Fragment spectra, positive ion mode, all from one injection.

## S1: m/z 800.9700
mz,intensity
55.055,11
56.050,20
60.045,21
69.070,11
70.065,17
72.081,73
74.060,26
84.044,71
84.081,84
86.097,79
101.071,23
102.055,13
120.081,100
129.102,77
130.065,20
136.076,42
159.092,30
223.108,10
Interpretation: Low-mass fragments fit 159.092 C10H11N2+, 136.076 C8H10NO+, 130.065 C9H8N+, 129.102 C6H13N2O+, 120.081 C8H10N+, 102.055 C4H8NO2+, 101.071 C4H9N2O+, 86.097 C5H12N+, 84.081 C5H10N+, 84.044 C4H6NO+, 74.060 C3H8NO+, 72.081 C4H10N+, 70.065 C4H8N+, 69.070 C5H9+, 60.045 C2H6NO+, 56.050 C3H6N+, 55.055 C4H7+. Commonly read as 159.092 (tryptophan immonium), 136.076 (tyrosine immonium), 130.065 (indole methylene), though other structures fit. Elutes at 4.0 min.

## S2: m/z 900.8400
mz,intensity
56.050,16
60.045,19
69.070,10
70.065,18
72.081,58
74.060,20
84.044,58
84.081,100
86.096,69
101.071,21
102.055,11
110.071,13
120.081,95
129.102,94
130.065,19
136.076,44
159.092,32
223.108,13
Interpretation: Low-mass fragments fit 159.092 C10H11N2+, 136.076 C8H10NO+, 130.065 C9H8N+, 129.102 C6H13N2O+, 120.081 C8H10N+, 110.071 C5H8N3+, 102.055 C4H8NO2+, 101.071 C4H9N2O+, 86.096 C5H12N+, 84.081 C5H10N+, 84.044 C4H6NO+, 74.060 C3H8NO+, 72.081 C4H10N+, 70.065 C4H8N+, 69.070 C5H9+, 60.045 C2H6NO+, 56.050 C3H6N+. Commonly read as 159.092 (tryptophan immonium), 136.076 (tyrosine immonium), 130.065 (indole methylene), though other structures fit. Elutes at 4.0 min.

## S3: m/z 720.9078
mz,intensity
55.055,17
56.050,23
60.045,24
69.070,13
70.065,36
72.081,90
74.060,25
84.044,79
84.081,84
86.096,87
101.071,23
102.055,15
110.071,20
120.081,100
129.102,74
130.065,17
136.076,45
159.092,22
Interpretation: Low-mass fragments fit 159.092 C10H11N2+, 136.076 C8H10NO+, 130.065 C9H8N+, 129.102 C6H13N2O+, 120.081 C8H10N+, 110.071 C5H8N3+, 102.055 C4H8NO2+, 101.071 C4H9N2O+, 86.096 C5H12N+, 84.081 C5H10N+, 84.044 C4H6NO+, 74.060 C3H8NO+, 72.081 C4H10N+, 70.065 C4H8N+, 69.070 C5H9+, 60.045 C2H6NO+, 56.050 C3H6N+, 55.055 C4H7+. Commonly read as 159.092 (tryptophan immonium), 136.076 (tyrosine immonium), 130.065 (indole methylene), though other structures fit. Elutes at 4.1 min.

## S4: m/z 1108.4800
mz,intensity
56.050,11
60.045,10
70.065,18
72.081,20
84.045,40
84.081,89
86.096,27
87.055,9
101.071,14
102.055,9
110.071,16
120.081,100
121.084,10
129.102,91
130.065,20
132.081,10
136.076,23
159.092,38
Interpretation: Low-mass fragments fit 159.092 C10H11N2+, 136.076 C8H10NO+, 132.081 C9H10N+, 130.065 C9H8N+, 129.102 C6H13N2O+, 120.081 C8H10N+, 110.071 C5H8N3+, 102.055 C4H8NO2+, 101.071 C4H9N2O+, 87.055 C3H7N2O+, 86.096 C5H12N+, 84.081 C5H10N+, 84.045 C4H6NO+, 72.081 C4H10N+, 70.065 C4H8N+, 60.045 C2H6NO+, 56.050 C3H6N+. Commonly read as 159.092 (tryptophan immonium), 136.076 (tyrosine immonium), 130.065 (indole methylene), though other structures fit. Elutes at 4.1 min.

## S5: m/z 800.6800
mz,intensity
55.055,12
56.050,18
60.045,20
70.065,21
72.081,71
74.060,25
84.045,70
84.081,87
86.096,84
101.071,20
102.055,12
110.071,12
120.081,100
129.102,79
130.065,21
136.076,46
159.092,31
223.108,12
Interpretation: Low-mass fragments fit 159.092 C10H11N2+, 136.076 C8H10NO+, 130.065 C9H8N+, 129.102 C6H13N2O+, 120.081 C8H10N+, 110.071 C5H8N3+, 102.055 C4H8NO2+, 101.071 C4H9N2O+, 86.096 C5H12N+, 84.081 C5H10N+, 84.045 C4H6NO+, 74.060 C3H8NO+, 72.081 C4H10N+, 70.065 C4H8N+, 60.045 C2H6NO+, 56.050 C3H6N+, 55.055 C4H7+. Commonly read as 159.092 (tryptophan immonium), 136.076 (tyrosine immonium), 130.065 (indole methylene), though other structures fit. Elutes at 4.1 min.

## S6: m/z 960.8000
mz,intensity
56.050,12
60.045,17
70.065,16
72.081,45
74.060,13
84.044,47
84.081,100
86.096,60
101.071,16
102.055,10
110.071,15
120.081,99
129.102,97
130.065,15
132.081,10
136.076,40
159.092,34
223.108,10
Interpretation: Low-mass fragments fit 159.092 C10H11N2+, 136.076 C8H10NO+, 132.081 C9H10N+, 130.065 C9H8N+, 129.102 C6H13N2O+, 120.081 C8H10N+, 110.071 C5H8N3+, 102.055 C4H8NO2+, 101.071 C4H9N2O+, 86.096 C5H12N+, 84.081 C5H10N+, 84.044 C4H6NO+, 74.060 C3H8NO+, 72.081 C4H10N+, 70.065 C4H8N+, 60.045 C2H6NO+, 56.050 C3H6N+. Commonly read as 159.092 (tryptophan immonium), 136.076 (tyrosine immonium), 130.065 (indole methylene), though other structures fit. Elutes at 4.1 min.

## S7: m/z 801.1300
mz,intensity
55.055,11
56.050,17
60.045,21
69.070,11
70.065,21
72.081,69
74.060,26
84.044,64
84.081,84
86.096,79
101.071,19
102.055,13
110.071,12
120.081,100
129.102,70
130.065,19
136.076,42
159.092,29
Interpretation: Low-mass fragments fit 159.092 C10H11N2+, 136.076 C8H10NO+, 130.065 C9H8N+, 129.102 C6H13N2O+, 120.081 C8H10N+, 110.071 C5H8N3+, 102.055 C4H8NO2+, 101.071 C4H9N2O+, 86.096 C5H12N+, 84.081 C5H10N+, 84.044 C4H6NO+, 74.060 C3H8NO+, 72.081 C4H10N+, 70.065 C4H8N+, 69.070 C5H9+, 60.045 C2H6NO+, 56.050 C3H6N+, 55.055 C4H7+. Commonly read as 159.092 (tryptophan immonium), 136.076 (tyrosine immonium), 130.065 (indole methylene), though other structures fit. Elutes at 4.1 min.

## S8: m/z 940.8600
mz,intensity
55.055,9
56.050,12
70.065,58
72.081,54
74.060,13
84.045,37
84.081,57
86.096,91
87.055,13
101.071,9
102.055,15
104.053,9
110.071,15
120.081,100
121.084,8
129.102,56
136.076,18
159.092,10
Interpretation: Low-mass fragments fit 159.092 C10H11N2+, 136.076 C8H10NO+, 129.102 C6H13N2O+, 120.081 C8H10N+, 110.071 C5H8N3+, 102.055 C4H8NO2+, 101.071 C4H9N2O+, 87.055 C3H7N2O+, 86.096 C5H12N+, 84.081 C5H10N+, 84.045 C4H6NO+, 74.060 C3H8NO+, 72.081 C4H10N+, 70.065 C4H8N+, 56.050 C3H6N+, 55.055 C4H7+. Commonly read as 136.076 (tyrosine immonium), 120.081 (phenylalanine immonium), 86.096 (leucine or isoleucine immonium), though other structures fit. Elutes at 4.2 min.

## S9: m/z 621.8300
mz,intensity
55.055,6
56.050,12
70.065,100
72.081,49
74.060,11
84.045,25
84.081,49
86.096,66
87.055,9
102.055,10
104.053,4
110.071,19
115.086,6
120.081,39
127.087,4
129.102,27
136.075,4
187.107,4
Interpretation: Low-mass fragments fit 129.102 C6H13N2O+, 120.081 C8H10N+, 115.086 C5H11N2O+, 110.071 C5H8N3+, 102.055 C4H8NO2+, 87.055 C3H7N2O+, 86.096 C5H12N+, 84.081 C5H10N+, 84.045 C4H6NO+, 74.060 C3H8NO+, 72.081 C4H10N+, 70.065 C4H8N+, 56.050 C3H6N+, 55.055 C4H7+. Commonly read as 120.081 (phenylalanine immonium), 110.071 (histidine immonium), 86.096 (leucine or isoleucine immonium), though other structures fit. Elutes at 4.2 min.

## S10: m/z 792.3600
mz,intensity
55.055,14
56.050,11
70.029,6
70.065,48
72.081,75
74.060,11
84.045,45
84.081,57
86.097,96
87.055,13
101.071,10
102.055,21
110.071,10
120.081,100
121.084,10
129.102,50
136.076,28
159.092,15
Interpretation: Low-mass fragments fit 159.092 C10H11N2+, 136.076 C8H10NO+, 129.102 C6H13N2O+, 120.081 C8H10N+, 110.071 C5H8N3+, 102.055 C4H8NO2+, 101.071 C4H9N2O+, 87.055 C3H7N2O+, 86.097 C5H12N+, 84.081 C5H10N+, 84.045 C4H6NO+, 74.060 C3H8NO+, 72.081 C4H10N+, 70.065 C4H8N+, 70.029 C3H4NO+, 56.050 C3H6N+, 55.055 C4H7+. Commonly read as 136.076 (tyrosine immonium), 120.081 (phenylalanine immonium), 86.097 (leucine or isoleucine immonium), though other structures fit. Elutes at 4.2 min.

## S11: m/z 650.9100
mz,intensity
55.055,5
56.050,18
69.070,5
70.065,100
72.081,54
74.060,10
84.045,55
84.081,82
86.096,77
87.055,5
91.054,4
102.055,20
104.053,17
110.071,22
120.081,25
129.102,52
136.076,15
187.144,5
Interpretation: Low-mass fragments fit 136.076 C8H10NO+, 129.102 C6H13N2O+, 120.081 C8H10N+, 110.071 C5H8N3+, 102.055 C4H8NO2+, 86.096 C5H12N+, 84.081 C5H10N+, 84.045 C4H6NO+, 74.060 C3H8NO+, 72.081 C4H10N+, 70.065 C4H8N+, 56.050 C3H6N+. Commonly read as 120.081 (phenylalanine immonium), 110.071 (histidine immonium), 86.096 (leucine or isoleucine immonium), though other structures fit. Elutes at 4.2 min.

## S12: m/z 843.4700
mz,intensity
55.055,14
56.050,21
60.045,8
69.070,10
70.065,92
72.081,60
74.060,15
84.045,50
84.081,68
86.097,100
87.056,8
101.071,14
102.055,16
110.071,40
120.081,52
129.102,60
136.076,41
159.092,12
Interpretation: Low-mass fragments fit 159.092 C10H11N2+, 136.076 C8H10NO+, 129.102 C6H13N2O+, 120.081 C8H10N+, 110.071 C5H8N3+, 102.055 C4H8NO2+, 101.071 C4H9N2O+, 87.056 C3H7N2O+, 86.097 C5H12N+, 84.081 C5H10N+, 84.045 C4H6NO+, 74.060 C3H8NO+, 72.081 C4H10N+, 70.065 C4H8N+, 69.070 C5H9+, 60.045 C2H6NO+, 56.050 C3H6N+, 55.055 C4H7+. Commonly read as 136.076 (tyrosine immonium), 120.081 (phenylalanine immonium), 110.071 (histidine immonium), though other structures fit. Elutes at 4.4 min.

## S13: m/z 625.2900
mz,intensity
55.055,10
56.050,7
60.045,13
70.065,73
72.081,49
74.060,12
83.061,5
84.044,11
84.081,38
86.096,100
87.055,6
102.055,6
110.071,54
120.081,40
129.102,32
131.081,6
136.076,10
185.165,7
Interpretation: Low-mass fragments fit 136.076 C8H10NO+, 131.081 C5H11N2O2+, 129.102 C6H13N2O+, 120.081 C8H10N+, 110.071 C5H8N3+, 102.055 C4H8NO2+, 87.055 C3H7N2O+, 86.096 C5H12N+, 84.081 C5H10N+, 84.044 C4H6NO+, 83.061 C4H7N2+, 74.060 C3H8NO+, 72.081 C4H10N+, 70.065 C4H8N+, 60.045 C2H6NO+, 56.050 C3H6N+, 55.055 C4H7+. Commonly read as 120.081 (phenylalanine immonium), 110.071 (histidine immonium), 86.096 (leucine or isoleucine immonium), though other structures fit. Elutes at 4.5 min.

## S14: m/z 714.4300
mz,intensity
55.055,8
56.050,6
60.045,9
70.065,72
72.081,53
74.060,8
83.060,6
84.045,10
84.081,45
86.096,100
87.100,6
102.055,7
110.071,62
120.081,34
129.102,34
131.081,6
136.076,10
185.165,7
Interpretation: Low-mass fragments fit 136.076 C8H10NO+, 131.081 C5H11N2O2+, 129.102 C6H13N2O+, 120.081 C8H10N+, 110.071 C5H8N3+, 102.055 C4H8NO2+, 86.096 C5H12N+, 84.081 C5H10N+, 84.045 C4H6NO+, 83.060 C4H7N2+, 74.060 C3H8NO+, 72.081 C4H10N+, 70.065 C4H8N+, 60.045 C2H6NO+, 56.050 C3H6N+, 55.055 C4H7+. Commonly read as 120.081 (phenylalanine immonium), 110.071 (histidine immonium), 86.096 (leucine or isoleucine immonium), though other structures fit. Elutes at 4.5 min.

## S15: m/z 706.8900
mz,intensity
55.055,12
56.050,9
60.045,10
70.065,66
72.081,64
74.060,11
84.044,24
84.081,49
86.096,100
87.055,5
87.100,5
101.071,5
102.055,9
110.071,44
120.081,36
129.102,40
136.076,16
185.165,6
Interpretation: Low-mass fragments fit 136.076 C8H10NO+, 129.102 C6H13N2O+, 120.081 C8H10N+, 110.071 C5H8N3+, 102.055 C4H8NO2+, 87.055 C3H7N2O+, 86.096 C5H12N+, 84.081 C5H10N+, 84.044 C4H6NO+, 74.060 C3H8NO+, 72.081 C4H10N+, 70.065 C4H8N+, 60.045 C2H6NO+, 56.050 C3H6N+, 55.055 C4H7+. Commonly read as 136.076 (tyrosine immonium), 120.081 (phenylalanine immonium), 110.071 (histidine immonium), though other structures fit. Elutes at 4.5 min.

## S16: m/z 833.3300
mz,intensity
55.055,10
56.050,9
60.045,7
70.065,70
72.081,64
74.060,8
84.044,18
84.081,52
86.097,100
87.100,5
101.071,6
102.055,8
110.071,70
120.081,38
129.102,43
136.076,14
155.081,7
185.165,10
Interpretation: Low-mass fragments fit 155.081 C7H11N2O2+, 136.076 C8H10NO+, 129.102 C6H13N2O+, 120.081 C8H10N+, 110.071 C5H8N3+, 102.055 C4H8NO2+, 101.071 C4H9N2O+, 86.097 C5H12N+, 84.081 C5H10N+, 84.044 C4H6NO+, 74.060 C3H8NO+, 72.081 C4H10N+, 70.065 C4H8N+, 60.045 C2H6NO+, 56.050 C3H6N+, 55.055 C4H7+. Commonly read as 120.081 (phenylalanine immonium), 110.071 (histidine immonium), 86.097 (leucine or isoleucine immonium), though other structures fit. Elutes at 4.6 min.

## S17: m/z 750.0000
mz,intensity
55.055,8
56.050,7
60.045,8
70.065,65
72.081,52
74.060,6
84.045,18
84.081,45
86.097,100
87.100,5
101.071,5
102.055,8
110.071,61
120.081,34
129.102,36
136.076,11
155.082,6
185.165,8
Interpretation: Low-mass fragments fit 155.082 C7H11N2O2+, 136.076 C8H10NO+, 129.102 C6H13N2O+, 120.081 C8H10N+, 110.071 C5H8N3+, 102.055 C4H8NO2+, 86.097 C5H12N+, 84.081 C5H10N+, 84.045 C4H6NO+, 74.060 C3H8NO+, 72.081 C4H10N+, 70.065 C4H8N+, 60.045 C2H6NO+, 56.050 C3H6N+, 55.055 C4H7+. Commonly read as 120.081 (phenylalanine immonium), 110.071 (histidine immonium), 86.097 (leucine or isoleucine immonium), though other structures fit. Elutes at 4.6 min.

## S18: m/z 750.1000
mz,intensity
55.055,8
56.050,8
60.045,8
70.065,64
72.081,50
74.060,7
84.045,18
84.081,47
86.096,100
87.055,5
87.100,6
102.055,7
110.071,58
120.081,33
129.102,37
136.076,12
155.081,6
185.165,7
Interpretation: Low-mass fragments fit 155.081 C7H11N2O2+, 136.076 C8H10NO+, 129.102 C6H13N2O+, 120.081 C8H10N+, 110.071 C5H8N3+, 102.055 C4H8NO2+, 87.055 C3H7N2O+, 86.096 C5H12N+, 84.081 C5H10N+, 84.045 C4H6NO+, 74.060 C3H8NO+, 72.081 C4H10N+, 70.065 C4H8N+, 60.045 C2H6NO+, 56.050 C3H6N+, 55.055 C4H7+. Commonly read as 120.081 (phenylalanine immonium), 110.071 (histidine immonium), 86.096 (leucine or isoleucine immonium), though other structures fit. Elutes at 4.6 min.

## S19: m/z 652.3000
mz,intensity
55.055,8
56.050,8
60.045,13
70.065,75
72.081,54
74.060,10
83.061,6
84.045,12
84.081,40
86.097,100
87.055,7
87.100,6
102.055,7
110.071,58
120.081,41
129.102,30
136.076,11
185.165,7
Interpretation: Low-mass fragments fit 136.076 C8H10NO+, 129.102 C6H13N2O+, 120.081 C8H10N+, 110.071 C5H8N3+, 102.055 C4H8NO2+, 87.055 C3H7N2O+, 86.097 C5H12N+, 84.081 C5H10N+, 84.045 C4H6NO+, 83.061 C4H7N2+, 74.060 C3H8NO+, 72.081 C4H10N+, 70.065 C4H8N+, 60.045 C2H6NO+, 56.050 C3H6N+, 55.055 C4H7+. Commonly read as 120.081 (phenylalanine immonium), 110.071 (histidine immonium), 86.097 (leucine or isoleucine immonium), though other structures fit. Elutes at 4.6 min.

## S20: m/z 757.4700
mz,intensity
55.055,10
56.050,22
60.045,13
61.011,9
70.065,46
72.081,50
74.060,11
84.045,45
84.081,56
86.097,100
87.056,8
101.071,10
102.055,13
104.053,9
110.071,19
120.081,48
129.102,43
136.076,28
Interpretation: Low-mass fragments fit 136.076 C8H10NO+, 129.102 C6H13N2O+, 120.081 C8H10N+, 110.071 C5H8N3+, 102.055 C4H8NO2+, 101.071 C4H9N2O+, 87.056 C3H7N2O+, 86.097 C5H12N+, 84.081 C5H10N+, 84.045 C4H6NO+, 74.060 C3H8NO+, 72.081 C4H10N+, 70.065 C4H8N+, 60.045 C2H6NO+, 56.050 C3H6N+, 55.055 C4H7+. Commonly read as 136.076 (tyrosine immonium), 120.081 (phenylalanine immonium), 110.071 (histidine immonium), though other structures fit. Elutes at 4.6 min.

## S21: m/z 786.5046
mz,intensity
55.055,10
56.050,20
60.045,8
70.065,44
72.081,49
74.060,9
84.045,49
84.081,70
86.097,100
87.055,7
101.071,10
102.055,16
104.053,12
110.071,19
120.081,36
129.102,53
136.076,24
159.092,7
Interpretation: Low-mass fragments fit 159.092 C10H11N2+, 136.076 C8H10NO+, 129.102 C6H13N2O+, 120.081 C8H10N+, 110.071 C5H8N3+, 102.055 C4H8NO2+, 101.071 C4H9N2O+, 87.055 C3H7N2O+, 86.097 C5H12N+, 84.081 C5H10N+, 84.045 C4H6NO+, 74.060 C3H8NO+, 72.081 C4H10N+, 70.065 C4H8N+, 60.045 C2H6NO+, 56.050 C3H6N+, 55.055 C4H7+. Commonly read as 136.076 (tyrosine immonium), 120.081 (phenylalanine immonium), 110.071 (histidine immonium), though other structures fit. Elutes at 4.7 min.

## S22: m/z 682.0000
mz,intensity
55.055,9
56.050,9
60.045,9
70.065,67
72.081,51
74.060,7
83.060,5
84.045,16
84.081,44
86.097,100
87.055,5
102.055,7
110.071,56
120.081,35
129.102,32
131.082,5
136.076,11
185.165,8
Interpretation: Low-mass fragments fit 136.076 C8H10NO+, 131.082 C5H11N2O2+, 129.102 C6H13N2O+, 120.081 C8H10N+, 110.071 C5H8N3+, 102.055 C4H8NO2+, 87.055 C3H7N2O+, 86.097 C5H12N+, 84.081 C5H10N+, 84.045 C4H6NO+, 83.060 C4H7N2+, 74.060 C3H8NO+, 72.081 C4H10N+, 70.065 C4H8N+, 60.045 C2H6NO+, 56.050 C3H6N+, 55.055 C4H7+. Commonly read as 120.081 (phenylalanine immonium), 110.071 (histidine immonium), 86.097 (leucine or isoleucine immonium), though other structures fit. Elutes at 4.7 min.

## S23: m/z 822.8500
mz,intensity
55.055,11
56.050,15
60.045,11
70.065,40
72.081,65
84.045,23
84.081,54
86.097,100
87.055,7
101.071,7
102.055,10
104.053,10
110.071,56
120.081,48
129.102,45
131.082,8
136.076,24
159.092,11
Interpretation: Low-mass fragments fit 159.092 C10H11N2+, 136.076 C8H10NO+, 131.082 C5H11N2O2+, 129.102 C6H13N2O+, 120.081 C8H10N+, 110.071 C5H8N3+, 102.055 C4H8NO2+, 101.071 C4H9N2O+, 87.055 C3H7N2O+, 86.097 C5H12N+, 84.081 C5H10N+, 84.045 C4H6NO+, 72.081 C4H10N+, 70.065 C4H8N+, 60.045 C2H6NO+, 56.050 C3H6N+, 55.055 C4H7+. Commonly read as 136.076 (tyrosine immonium), 120.081 (phenylalanine immonium), 110.071 (histidine immonium), though other structures fit. Elutes at 4.7 min.

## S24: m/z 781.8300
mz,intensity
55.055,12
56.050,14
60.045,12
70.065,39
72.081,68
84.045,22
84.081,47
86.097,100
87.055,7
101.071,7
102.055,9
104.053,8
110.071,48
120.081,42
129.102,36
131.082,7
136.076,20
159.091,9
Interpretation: Low-mass fragments fit 159.091 C10H11N2+, 136.076 C8H10NO+, 131.082 C5H11N2O2+, 129.102 C6H13N2O+, 120.081 C8H10N+, 110.071 C5H8N3+, 102.055 C4H8NO2+, 101.071 C4H9N2O+, 87.055 C3H7N2O+, 86.097 C5H12N+, 84.081 C5H10N+, 84.045 C4H6NO+, 72.081 C4H10N+, 70.065 C4H8N+, 60.045 C2H6NO+, 56.050 C3H6N+, 55.055 C4H7+. Commonly read as 136.076 (tyrosine immonium), 120.081 (phenylalanine immonium), 110.071 (histidine immonium), though other structures fit. Elutes at 4.7 min.

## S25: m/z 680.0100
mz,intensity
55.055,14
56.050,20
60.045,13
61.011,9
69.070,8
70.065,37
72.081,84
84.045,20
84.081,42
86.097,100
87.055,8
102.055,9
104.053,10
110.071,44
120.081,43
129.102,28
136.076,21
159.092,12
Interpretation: Low-mass fragments fit 159.092 C10H11N2+, 136.076 C8H10NO+, 129.102 C6H13N2O+, 120.081 C8H10N+, 110.071 C5H8N3+, 102.055 C4H8NO2+, 87.055 C3H7N2O+, 86.097 C5H12N+, 84.081 C5H10N+, 84.045 C4H6NO+, 72.081 C4H10N+, 70.065 C4H8N+, 69.070 C5H9+, 60.045 C2H6NO+, 56.050 C3H6N+, 55.055 C4H7+. Commonly read as 136.076 (tyrosine immonium), 120.081 (phenylalanine immonium), 110.071 (histidine immonium), though other structures fit. Elutes at 4.8 min.

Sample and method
Sample origin: Mus musculus
Mass spectrometer: Q Exactive
This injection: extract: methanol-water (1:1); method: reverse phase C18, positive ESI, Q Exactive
Study: ABX 3D Mouse Plates 1-16
